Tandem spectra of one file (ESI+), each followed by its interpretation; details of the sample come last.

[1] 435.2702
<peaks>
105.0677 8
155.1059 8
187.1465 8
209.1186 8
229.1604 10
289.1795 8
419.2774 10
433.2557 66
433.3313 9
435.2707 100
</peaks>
Not annotated. Retention time: 5.3 min.

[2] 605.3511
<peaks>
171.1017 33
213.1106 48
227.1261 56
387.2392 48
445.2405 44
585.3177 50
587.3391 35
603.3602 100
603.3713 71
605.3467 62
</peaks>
Precursor loses H2O to 587.3391. Retention time: 5.3 min.

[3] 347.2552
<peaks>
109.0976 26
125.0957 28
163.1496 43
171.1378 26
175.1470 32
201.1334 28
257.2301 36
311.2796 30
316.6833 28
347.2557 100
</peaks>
Composition C20H36NaO3+; not identified further. Another ion of the same compound would help confirm this. Some main peaks are unassigned, so the spectrum may be mixed. Retention time: 7.3 min.

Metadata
Listed for the study as a whole: Homo sapiens, environmental samples
Instrument: maXis
Preparation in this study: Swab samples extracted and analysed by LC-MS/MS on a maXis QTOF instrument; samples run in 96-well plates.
Material: house wall surface
Dataset: Amazon skin and environmental samples
Repository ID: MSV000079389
